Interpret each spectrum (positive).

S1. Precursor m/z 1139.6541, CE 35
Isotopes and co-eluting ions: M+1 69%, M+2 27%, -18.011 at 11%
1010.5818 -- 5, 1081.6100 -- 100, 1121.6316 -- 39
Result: [M+K]+ of C60H92N8O11; a weak lead is Aureobasidin A, CCC(C)C1NC(=O)C2CCCN2C(=O)C(Cc2ccccc2)N(C)C(=O)C(Cc2ccccc2)NC(=O)C(C(C)C)N(C)C(=O)C(C(C)CC)OC(=O)C(C(C)(C)O)N(C)C(=O)C(CC(C)C)NC(=O)C(C(C)C)N(C)C1=O or something close to it. Another ion of the same compound would help confirm this. Confidence 0.50. RT 3293 s.
Peaks:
1121.6316: C60H90KN8O10+
1081.6100: C57H86KN8O10+

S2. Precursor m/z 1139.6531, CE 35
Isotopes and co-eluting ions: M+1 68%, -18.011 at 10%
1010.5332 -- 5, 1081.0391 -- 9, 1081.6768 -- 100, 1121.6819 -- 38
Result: [M+K]+ of C60H92N8O11; a weak lead is Aureobasidin A, CCC(C)C1NC(=O)C2CCCN2C(=O)C(Cc2ccccc2)N(C)C(=O)C(Cc2ccccc2)NC(=O)C(C(C)C)N(C)C(=O)C(C(C)CC)OC(=O)C(C(C)(C)O)N(C)C(=O)C(CC(C)C)NC(=O)C(C(C)C)N(C)C1=O or something close to it. Another ion of the same compound would help confirm this. Confidence 0.51. RT 3295 s.
Peaks:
1081.6768: C60H89N8O10+

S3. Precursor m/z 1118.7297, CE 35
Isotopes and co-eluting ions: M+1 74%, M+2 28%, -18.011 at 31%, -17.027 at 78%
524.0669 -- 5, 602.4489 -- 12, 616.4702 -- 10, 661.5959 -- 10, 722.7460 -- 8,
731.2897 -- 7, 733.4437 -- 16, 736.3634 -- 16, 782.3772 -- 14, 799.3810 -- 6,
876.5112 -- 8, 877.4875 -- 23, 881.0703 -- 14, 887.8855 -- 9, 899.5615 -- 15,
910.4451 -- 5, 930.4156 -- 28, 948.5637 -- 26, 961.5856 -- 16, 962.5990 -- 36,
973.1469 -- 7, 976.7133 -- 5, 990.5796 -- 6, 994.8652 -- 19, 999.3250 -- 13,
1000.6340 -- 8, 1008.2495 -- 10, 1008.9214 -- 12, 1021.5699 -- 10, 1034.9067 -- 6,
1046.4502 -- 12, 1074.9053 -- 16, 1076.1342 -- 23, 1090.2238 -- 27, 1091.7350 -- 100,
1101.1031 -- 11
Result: Best ion formula, uncertain: C60H96N9O11+. Another ion of the same compound would help confirm this. Some main peaks are unassigned, so the spectrum may be mixed. RT 3296 s.

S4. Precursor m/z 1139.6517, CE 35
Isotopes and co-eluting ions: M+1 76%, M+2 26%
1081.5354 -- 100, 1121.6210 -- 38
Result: Best ion formula, uncertain: C60H92KN8O11+. Another ion of the same compound would help confirm this. Some main peaks are unassigned, so the spectrum may be mixed. RT 3297 s.

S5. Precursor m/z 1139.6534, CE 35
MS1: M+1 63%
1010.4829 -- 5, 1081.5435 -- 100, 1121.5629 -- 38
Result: Best ion formula, uncertain: C60H92KN8O11+. Another ion of the same compound would help confirm this. Some main peaks are unassigned, so the spectrum may be mixed. RT 3299 s.

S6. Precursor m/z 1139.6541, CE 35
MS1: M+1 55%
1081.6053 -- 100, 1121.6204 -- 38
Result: [M+K]+ of C60H92N8O11; a weak lead is Aureobasidin A, CCC(C)C1NC(=O)C2CCCN2C(=O)C(Cc2ccccc2)N(C)C(=O)C(Cc2ccccc2)NC(=O)C(C(C)C)N(C)C(=O)C(C(C)CC)OC(=O)C(C(C)(C)O)N(C)C(=O)C(CC(C)C)NC(=O)C(C(C)C)N(C)C1=O or something close to it. Another ion of the same compound would help confirm this. Confidence 0.57. RT 3300 s.

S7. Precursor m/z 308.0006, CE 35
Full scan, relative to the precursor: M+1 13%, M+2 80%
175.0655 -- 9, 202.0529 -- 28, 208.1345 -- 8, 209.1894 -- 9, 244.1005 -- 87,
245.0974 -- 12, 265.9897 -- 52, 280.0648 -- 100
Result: Likely inorganic or metal-containing ion. This scan alone may not settle the call. Confidence 0.78. RT 3306 s.

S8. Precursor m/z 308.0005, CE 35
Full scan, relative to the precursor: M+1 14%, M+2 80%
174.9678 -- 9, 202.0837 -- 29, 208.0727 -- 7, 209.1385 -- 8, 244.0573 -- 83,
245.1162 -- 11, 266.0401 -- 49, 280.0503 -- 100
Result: Likely inorganic or metal-containing ion. This scan alone may not settle the call. Confidence 0.78. RT 3307 s.

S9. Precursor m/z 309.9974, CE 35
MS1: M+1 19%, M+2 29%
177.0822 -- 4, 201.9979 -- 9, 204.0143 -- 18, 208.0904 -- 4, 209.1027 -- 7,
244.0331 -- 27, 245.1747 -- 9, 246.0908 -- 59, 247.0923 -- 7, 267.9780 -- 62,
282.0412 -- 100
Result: Likely inorganic or metal-containing ion. This scan alone may not settle the call. Confidence 0.78. RT 3307 s.

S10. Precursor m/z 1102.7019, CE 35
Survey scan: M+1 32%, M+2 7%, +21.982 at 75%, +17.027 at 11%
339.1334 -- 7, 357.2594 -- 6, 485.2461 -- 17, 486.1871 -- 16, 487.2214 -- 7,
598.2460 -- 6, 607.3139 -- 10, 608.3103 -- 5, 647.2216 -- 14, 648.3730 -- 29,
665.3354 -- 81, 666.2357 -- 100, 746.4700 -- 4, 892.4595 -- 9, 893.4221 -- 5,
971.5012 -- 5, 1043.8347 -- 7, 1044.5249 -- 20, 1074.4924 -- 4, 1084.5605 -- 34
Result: [M+H]+ of C60H92N8O11; a weak lead is Aureobasidin A, CCC(C)C1NC(=O)C2CCCN2C(=O)C(Cc2ccccc2)N(C)C(=O)C(Cc2ccccc2)NC(=O)C(C(C)C)N(C)C(=O)C(C(C)CC)OC(=O)C(C(C)(C)O)N(C)C(=O)C(CC(C)C)NC(=O)C(C(C)C)N(C)C1=O or something close to it. The selected precursor is its M+1 isotope peak. Confidence 0.52. RT 3308 s.

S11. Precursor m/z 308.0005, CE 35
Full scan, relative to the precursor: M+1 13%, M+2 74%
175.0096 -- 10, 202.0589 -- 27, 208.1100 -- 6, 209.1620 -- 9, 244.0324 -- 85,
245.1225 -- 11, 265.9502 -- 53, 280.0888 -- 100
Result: Likely inorganic or metal-containing ion. This scan alone may not settle the call. Confidence 0.78. RT 3308 s.

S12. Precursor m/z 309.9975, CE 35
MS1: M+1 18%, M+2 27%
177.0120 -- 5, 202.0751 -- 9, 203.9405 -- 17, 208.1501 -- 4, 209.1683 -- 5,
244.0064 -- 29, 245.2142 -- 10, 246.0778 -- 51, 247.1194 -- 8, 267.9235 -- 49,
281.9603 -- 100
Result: Likely inorganic or metal-containing ion. This scan alone may not settle the call. Confidence 0.78. RT 3309 s.

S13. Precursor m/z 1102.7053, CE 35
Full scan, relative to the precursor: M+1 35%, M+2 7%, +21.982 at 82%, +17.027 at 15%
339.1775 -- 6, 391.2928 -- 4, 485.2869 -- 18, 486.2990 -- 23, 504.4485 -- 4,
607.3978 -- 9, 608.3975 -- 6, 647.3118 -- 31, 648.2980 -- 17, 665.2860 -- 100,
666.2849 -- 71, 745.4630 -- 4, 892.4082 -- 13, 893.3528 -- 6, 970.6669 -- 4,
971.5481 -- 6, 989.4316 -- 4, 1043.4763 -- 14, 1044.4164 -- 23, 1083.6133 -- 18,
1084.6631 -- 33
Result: [M+H]+ of C60H92N8O11; a weak lead is Aureobasidin A, CCC(C)C1NC(=O)C2CCCN2C(=O)C(Cc2ccccc2)N(C)C(=O)C(Cc2ccccc2)NC(=O)C(C(C)C)N(C)C(=O)C(C(C)CC)OC(=O)C(C(C)(C)O)N(C)C(=O)C(CC(C)C)NC(=O)C(C(C)C)N(C)C1=O or something close to it. The selected precursor is its M+1 isotope peak. Confidence 0.51. RT 3309 s.

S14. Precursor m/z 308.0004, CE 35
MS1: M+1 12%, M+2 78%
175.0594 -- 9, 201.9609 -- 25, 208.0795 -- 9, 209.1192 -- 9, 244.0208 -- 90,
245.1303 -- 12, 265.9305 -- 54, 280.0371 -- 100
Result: Likely inorganic or metal-containing ion. This scan alone may not settle the call. Confidence 0.78. RT 3310 s.

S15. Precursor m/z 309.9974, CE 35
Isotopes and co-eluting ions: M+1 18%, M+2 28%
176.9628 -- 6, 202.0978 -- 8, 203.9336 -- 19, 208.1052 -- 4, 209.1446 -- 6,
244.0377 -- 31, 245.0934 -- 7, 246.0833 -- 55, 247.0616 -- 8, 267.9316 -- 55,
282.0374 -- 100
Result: Likely inorganic or metal-containing ion. This scan alone may not settle the call. Confidence 0.78. RT 3310 s.

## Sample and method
Study organism: Brassica oleracea var. capitata
Acquired on: LTQ-FT (Thermo Fisher Scientific)
This injection: organism: Brassica oleracea var. capitata; tissue: leaf; cultivar: Kinkei201gou
Title: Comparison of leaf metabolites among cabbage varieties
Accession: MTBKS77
